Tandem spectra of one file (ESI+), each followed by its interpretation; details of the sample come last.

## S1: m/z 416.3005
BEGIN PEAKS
74.0967	24.8 [C4H12N+]
88.1120	100.0 [C5H14N+]
102.1273	30.0 [C6H16N+]
117.1352	18.7
217.9963	20.7
348.9968	20.8
353.0411	17.9
END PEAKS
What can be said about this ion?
Ion formula probably C22H42NO6+. A better scan would help confirm this. The spectrum may be mixed. RT = 18.5 min Energy setting: 30.

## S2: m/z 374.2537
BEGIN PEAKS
53.2994	28.3
74.0959	31.5 [C4H12N+]
88.1121	100.0 [C5H14N+]
338.0081	37.5
END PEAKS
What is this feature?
Ion formula probably C19H36NO6+. A better scan would help confirm this. The spectrum may be mixed. RT = 18.5 min Energy setting: 30.

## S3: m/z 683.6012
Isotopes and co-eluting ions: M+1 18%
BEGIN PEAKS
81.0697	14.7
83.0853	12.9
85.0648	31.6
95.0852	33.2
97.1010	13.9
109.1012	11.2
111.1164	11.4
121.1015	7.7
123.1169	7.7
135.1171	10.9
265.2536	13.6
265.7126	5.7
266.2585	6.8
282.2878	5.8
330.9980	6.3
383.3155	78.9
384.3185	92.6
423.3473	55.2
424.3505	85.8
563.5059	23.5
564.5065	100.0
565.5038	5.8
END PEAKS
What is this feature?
Ion formula C41H80NO6+; adduct and structure open. Likely class: Glycerolipids. What was isolated is the M+1 isotope of that ion. RT = 18.5 min Energy setting: 30.

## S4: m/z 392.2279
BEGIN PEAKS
57.0700	8.3 [C4H9+]
58.0734	4.1
71.0853	14.2 [C5H11+]
88.1121	11.7 [C5H14N+]
149.0231	100.0 [C8H5O3+]
150.0265	41.2
167.0343	14.0 [C8H7O4+]
END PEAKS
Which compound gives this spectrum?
Ion formula probably C18H34NO8+. This ion alone may not settle the call. The spectrum may be mixed. RT = 18.5 min Energy setting: 30.

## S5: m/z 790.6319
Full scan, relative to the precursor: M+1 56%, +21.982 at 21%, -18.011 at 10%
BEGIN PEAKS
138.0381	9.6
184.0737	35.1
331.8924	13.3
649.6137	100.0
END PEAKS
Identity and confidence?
Ion formula C44H89NO8P+; adduct and structure open. RT = 18.5 min Energy setting: 30.

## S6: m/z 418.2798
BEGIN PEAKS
59.0603	30.2
74.0963	44.8 [C4H12N+]
88.1121	100.0 [C5H14N+]
102.1276	35.0 [C6H16N+]
129.9882	21.3
403.4972	18.6
END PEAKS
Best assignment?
Ion formula probably C21H40NO7+. A better scan would help confirm this. The spectrum may be mixed. RT = 18.5 min Energy setting: 30.

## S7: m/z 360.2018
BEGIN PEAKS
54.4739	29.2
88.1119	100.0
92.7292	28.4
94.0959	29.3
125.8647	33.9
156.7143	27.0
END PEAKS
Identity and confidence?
Ion formula probably C17H30NO7+. This ion alone may not settle the call. Much of the strong signal is not assigned to this ion. The spectrum may be mixed. RT = 18.5 min Energy setting: 30.

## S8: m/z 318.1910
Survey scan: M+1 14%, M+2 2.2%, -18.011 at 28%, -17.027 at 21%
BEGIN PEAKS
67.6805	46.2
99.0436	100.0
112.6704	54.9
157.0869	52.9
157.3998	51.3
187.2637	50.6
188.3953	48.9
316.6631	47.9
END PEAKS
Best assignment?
Ion formula C15H28NO6+; adduct and structure open. A better scan would help confirm this. Much of the strong signal is not assigned to this ion. RT = 18.5 min Energy setting: 30.

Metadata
Sample origin: Caenorhabditis elegans
Instrument: Thermo Orbitrap ID-X Tribrid
Medium: NGM plates with OP50, 51 mM NaCl
Genotype: wild type
Material: whole worms (day 1 adults)
Time: day 1 adult
Method: positive mode lipidomics, C18
Sample: sample source: C.Elegans tissue
Data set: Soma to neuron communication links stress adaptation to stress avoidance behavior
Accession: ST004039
